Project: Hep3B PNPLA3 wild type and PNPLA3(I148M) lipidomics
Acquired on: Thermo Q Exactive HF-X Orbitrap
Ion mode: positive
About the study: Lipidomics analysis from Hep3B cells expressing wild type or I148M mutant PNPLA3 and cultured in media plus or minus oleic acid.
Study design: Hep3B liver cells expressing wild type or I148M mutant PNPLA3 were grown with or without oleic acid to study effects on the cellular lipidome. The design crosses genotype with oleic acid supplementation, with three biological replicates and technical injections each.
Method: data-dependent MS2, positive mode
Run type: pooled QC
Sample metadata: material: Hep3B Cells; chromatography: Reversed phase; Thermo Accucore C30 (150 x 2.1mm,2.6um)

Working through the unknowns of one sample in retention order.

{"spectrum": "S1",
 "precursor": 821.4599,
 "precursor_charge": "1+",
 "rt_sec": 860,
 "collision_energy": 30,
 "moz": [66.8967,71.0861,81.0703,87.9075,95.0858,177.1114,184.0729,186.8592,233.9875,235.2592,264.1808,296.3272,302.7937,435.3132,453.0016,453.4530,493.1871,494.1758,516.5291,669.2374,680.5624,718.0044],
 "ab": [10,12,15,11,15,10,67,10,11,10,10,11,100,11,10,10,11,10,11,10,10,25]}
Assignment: Formula: undetermined. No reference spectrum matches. The spectrum may be mixed.

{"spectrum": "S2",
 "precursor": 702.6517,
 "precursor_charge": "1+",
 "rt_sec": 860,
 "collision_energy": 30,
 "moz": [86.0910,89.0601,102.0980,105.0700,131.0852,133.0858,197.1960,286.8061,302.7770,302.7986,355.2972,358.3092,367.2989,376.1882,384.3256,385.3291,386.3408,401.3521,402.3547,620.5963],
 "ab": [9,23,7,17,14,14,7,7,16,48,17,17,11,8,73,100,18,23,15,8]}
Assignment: Formula: undetermined. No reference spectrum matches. The spectrum may be mixed.

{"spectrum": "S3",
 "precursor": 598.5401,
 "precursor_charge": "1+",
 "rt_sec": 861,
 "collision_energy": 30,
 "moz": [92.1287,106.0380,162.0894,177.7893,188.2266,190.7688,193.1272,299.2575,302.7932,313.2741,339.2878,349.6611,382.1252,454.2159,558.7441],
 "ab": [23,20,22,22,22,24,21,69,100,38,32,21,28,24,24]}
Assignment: Best ion formula, uncertain: C36H72NO5+. Some main peaks are unassigned, so the spectrum may be mixed.
